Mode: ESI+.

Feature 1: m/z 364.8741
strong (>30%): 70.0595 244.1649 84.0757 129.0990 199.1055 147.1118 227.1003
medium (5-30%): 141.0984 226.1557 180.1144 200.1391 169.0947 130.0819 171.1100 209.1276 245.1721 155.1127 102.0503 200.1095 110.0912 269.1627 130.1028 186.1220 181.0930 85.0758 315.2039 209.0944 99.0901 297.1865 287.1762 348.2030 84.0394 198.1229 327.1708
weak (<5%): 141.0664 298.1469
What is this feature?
Low-mass fragments fit 99.0901 C5H11N2+, 85.0758 C4H9N2+. Formula: undetermined. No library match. Retention time: 2.7 min.

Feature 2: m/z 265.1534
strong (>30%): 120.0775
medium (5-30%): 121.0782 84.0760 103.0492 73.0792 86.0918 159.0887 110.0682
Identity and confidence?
[M+H]+ of C14H20N2O3; probably Phenylalanylvaline, CC(C)C(NC(=O)C(N)Cc1ccccc1)C(=O)O or a near isomer. Class: Carboxylic acids and derivatives. Retention time: 3.0 min.
Ranked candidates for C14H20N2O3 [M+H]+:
- Phenylalanylvaline, CC(C)C(NC(=O)C(N)Cc1ccccc1)C(=O)O: 0.88
- not listed: 0.12
Peak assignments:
- m/z 103.0492 C3H7N2O2+ (C11H14O lost)

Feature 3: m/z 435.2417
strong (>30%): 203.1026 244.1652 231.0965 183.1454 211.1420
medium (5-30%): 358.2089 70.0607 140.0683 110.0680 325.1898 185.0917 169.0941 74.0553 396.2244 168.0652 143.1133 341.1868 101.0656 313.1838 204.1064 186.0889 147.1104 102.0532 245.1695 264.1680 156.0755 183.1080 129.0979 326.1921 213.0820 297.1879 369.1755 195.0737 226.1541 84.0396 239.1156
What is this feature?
Reads as magnesium adduct ion (MgC15H38N3O8Na+). Retention time: 3.0 min.

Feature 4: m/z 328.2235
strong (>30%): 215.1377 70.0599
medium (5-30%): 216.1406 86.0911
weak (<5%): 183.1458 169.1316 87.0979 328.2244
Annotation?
Tentatively Ile-Pro-Val, CCC(C)C(N)C(=O)N1CCCC1C(=O)NC(C(=O)O)C(C)C or a related isomer (C16H29N3O4, [M+H]+). Retention time: 3.4 min.
Ranked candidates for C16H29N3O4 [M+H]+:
- Ile-Pro-Val, CCC(C)C(N)C(=O)N1CCCC1C(=O)NC(C(=O)O)C(C)C: 0.27
- Leu-Pro-Val, CC(C)CC(N)C(=O)N1CCCC1C(=O)NC(C(=O)O)C(C)C: 0.13
- not listed: 0.60
Peak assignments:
- m/z 215.1377 C10H19N2O3+ (C6H11NO lost)
- m/z 328.2244 C16H30N3O4+ precursor

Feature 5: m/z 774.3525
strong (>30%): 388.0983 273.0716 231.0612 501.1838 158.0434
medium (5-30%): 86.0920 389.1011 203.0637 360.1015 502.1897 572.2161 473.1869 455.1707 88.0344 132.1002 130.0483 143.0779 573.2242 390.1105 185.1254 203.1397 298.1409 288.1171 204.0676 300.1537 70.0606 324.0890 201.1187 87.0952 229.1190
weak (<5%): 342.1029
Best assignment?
Tentative composition C32H52N7O15+. Retention time: 4.2 min.
Peak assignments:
- m/z 158.0434 C6H8NO4+
- m/z 203.1397 C9H19N2O3+

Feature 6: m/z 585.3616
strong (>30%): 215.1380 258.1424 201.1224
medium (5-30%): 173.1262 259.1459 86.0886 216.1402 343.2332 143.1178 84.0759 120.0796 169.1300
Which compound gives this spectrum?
Ion C27H49N6O8+, likely [M+H]+ of C27H48N6O8; structure open. Class: Polypeptides. A better scan would help confirm this. Retention time: 4.3 min.
Peak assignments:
- m/z 120.0796 C8H10N+
- m/z 143.1178 C7H15N2O+
- m/z 201.1224 C9H17N2O3+
- m/z 215.1380 C10H19N2O3+
- m/z 343.2332 C16H31N4O4+

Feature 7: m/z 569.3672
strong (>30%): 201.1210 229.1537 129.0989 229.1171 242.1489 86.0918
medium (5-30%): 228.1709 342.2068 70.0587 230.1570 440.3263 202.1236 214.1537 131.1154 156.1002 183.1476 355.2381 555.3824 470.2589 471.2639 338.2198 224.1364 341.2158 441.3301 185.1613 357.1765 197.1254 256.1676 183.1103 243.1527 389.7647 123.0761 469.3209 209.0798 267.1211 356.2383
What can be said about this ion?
Tentative composition C27H49N6O7+. Retention time: 5.2 min.
Peak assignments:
- m/z 123.0761 C3H11N2O3+
- m/z 183.1476 C10H19N2O+
- m/z 197.1254 C5H17N4O4+
- m/z 214.1537 C10H20N3O2+
- m/z 228.1709 C11H22N3O2+
- m/z 229.1537 C11H21N2O3+
- m/z 242.1489 C11H20N3O3+
- m/z 338.2198 C16H28N5O3+
- m/z 356.2383 C14H34N3O7+
- m/z 357.1765 C15H25N4O6+
- m/z 470.2589 C21H36N5O7+ (C6H13N lost)

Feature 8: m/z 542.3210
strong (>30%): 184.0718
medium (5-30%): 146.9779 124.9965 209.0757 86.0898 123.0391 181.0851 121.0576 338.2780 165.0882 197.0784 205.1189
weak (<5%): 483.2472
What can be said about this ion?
Tentative composition C26H50NNaO7P+. Class: Glycerophospholipids. Retention time: 7.4 min.
Peak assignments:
- m/z 165.0882 C8H14NaO2+
- m/z 181.0851 C10H13O3+
- m/z 197.0784 C8H14NaO4+
- m/z 205.1189 C11H18NaO2+
- m/z 483.2472 C23H41NaO7P+ (C3H9N lost)

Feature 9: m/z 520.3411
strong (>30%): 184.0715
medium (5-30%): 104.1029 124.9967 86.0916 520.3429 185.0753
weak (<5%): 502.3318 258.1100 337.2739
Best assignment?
Ion C26H51NO7P+, likely [M+H]+ of C26H50NO7P; structure open. Class: Glycerophospholipids. Retention time: 7.5 min.
Peak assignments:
- m/z 184.0715 C5H15NO4P+
- m/z 520.3429 C26H51NO7P+ precursor

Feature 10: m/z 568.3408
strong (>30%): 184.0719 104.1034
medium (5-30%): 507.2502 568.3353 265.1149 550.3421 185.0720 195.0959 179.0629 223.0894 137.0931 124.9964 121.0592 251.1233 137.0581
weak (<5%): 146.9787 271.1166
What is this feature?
Probably LPC 22:6, C30H50NO7P, as [M+H]+. Retention time: 7.5 min.
Peak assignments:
- m/z 137.0581 C8H9O2+
- m/z 184.0719 C5H15NO4P+
- m/z 568.3353 C30H51NO7P+ precursor

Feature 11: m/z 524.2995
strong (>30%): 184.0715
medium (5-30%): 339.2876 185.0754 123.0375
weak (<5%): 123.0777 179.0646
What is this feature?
Tentatively the lipid PC 16:1;O (C24H46NO9P, [M+H]+). Retention time: 7.8 min.
Peak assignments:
- m/z 184.0715 C5H15NO4P+
- m/z 339.2876 C21H39O3+ (C3H8NO6P lost)

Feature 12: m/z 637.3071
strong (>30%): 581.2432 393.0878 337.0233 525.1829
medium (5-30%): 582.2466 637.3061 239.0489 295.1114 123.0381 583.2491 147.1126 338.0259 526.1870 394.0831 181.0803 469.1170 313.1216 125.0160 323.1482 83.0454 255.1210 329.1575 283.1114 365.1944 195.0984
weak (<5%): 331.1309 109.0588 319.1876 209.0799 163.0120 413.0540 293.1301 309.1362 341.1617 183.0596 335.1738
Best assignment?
Tentative composition C33H51O8P2+. Retention time: 9.9 min.
Ranked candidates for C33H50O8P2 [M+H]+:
- CC(C)(C)c1ccc(OP2(=O)OCC3(CO2)COP(=O)(Oc2ccc(C(C)(C)C)cc2C(C)(C)C)OC3)c(C(C)(C)C)c1: 0.43
- not listed: 0.57
Peak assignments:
- m/z 209.0799 C11H13O4+
- m/z 255.1210 C13H19O5+
- m/z 283.1114 C21H15O+
- m/z 319.1876 C19H27O4+
- m/z 393.0878 C15H23O8P2+
- m/z 469.1170 C21H27O8P2+ (C12H24 lost)
- m/z 525.1829 C25H35O8P2+ (C8H16 lost)
- m/z 581.2432 C29H43O8P2+ (C4H8 lost)
- m/z 637.3061 C33H51O8P2+ precursor

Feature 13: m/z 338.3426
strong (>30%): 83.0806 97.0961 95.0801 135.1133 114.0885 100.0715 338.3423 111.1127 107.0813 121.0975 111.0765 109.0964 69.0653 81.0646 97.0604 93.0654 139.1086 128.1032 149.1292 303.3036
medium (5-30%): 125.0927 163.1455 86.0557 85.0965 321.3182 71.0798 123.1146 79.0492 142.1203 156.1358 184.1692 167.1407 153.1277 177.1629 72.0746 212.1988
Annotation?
Tentative composition C22H44NO+. Much of the strong signal is not assigned to this ion. Retention time: 11.0 min.

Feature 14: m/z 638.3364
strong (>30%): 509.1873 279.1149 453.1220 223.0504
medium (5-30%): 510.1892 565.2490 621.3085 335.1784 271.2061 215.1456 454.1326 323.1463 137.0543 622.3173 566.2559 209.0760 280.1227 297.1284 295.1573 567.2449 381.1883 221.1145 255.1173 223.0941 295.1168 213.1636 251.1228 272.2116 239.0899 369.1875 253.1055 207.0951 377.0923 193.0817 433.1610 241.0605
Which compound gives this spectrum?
Ion C33H54NO7P2+, likely [M+NH4]+ of C33H50O7P2; structure open. Retention time: 11.1 min.
Ranked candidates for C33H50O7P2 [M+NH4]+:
- CC(C)(C)c1ccc(OP2OCC3(CO2)COP(=O)(Oc2ccc(C(C)(C)C)cc2C(C)(C)C)OC3)c(C(C)(C)C)c1: 0.54
- not listed: 0.46
Peak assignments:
- m/z 213.1636 C16H21+
- m/z 223.0941 C12H15O4+
- m/z 241.0605 C11H14O4P+
- m/z 255.1173 C20H15+
- m/z 271.2061 C19H27O+
- m/z 295.1573 C13H29O3P2+
- m/z 297.1284 C22H17O+
- m/z 377.0923 C15H23O7P2+
- m/z 453.1220 C21H27O7P2+ (C12H27N lost)
- m/z 509.1873 C25H35O7P2+ (C8H19N lost)
- m/z 565.2490 C29H43O7P2+ (C4H11N lost)
- m/z 621.3085 C33H51O7P2+ (NH3 lost)

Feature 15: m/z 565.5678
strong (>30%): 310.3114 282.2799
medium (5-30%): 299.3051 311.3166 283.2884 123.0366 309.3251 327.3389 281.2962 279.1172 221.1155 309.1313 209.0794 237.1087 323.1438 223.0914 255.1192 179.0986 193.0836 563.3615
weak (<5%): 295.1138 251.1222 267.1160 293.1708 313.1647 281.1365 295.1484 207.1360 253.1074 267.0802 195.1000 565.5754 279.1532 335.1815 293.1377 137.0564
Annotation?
Tentative composition C36H73N2O2+. A better scan would help confirm this. Retention time: 12.0 min.
Ranked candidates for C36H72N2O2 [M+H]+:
- N-[2-(hexadecanoylamino)ethyl]octadecanamide, CCCCCCCCCCCCCCCCCC(=O)NCCNC(=O)CCCCCCCCCCCCCCC: 0.14
- N-[4-(hexadecanoylamino)butyl]hexadecanamide, CCCCCCCCCCCCCCCC(=O)NCCCCNC(=O)CCCCCCCCCCCCCCC: 0.07
- not listed: 0.79
Peak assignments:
- m/z 207.1360 C13H19O2+
- m/z 281.2962 C18H37N2+
- m/z 282.2799 C18H36NO+
- m/z 299.3051 C18H39N2O+
- m/z 309.3251 C20H41N2+
- m/z 310.3114 C20H40NO+
- m/z 327.3389 C20H43N2O+

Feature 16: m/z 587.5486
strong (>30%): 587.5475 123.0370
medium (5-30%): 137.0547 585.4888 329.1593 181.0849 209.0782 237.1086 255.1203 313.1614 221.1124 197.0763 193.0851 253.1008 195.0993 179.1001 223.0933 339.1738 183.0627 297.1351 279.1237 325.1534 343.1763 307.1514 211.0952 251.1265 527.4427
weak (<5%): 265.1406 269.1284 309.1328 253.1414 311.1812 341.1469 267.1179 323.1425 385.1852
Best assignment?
Tentative composition C36H72N2NaO2+. This ion alone may not settle the call. Much of the strong signal is not assigned to this ion. Retention time: 12.0 min.

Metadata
Species: Homo sapiens
Acquired on: maXis
Preparation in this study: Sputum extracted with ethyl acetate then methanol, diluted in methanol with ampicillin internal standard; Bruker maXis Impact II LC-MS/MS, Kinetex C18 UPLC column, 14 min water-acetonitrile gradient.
Run details: extract: ethyl acetate and methanol; clinical group: cystic fibrosis; material: sputum; method: Bruker maXis Impact II, C18 reversed-phase LC-MS/MS
Project: Longitudinal CF Sputum Samples
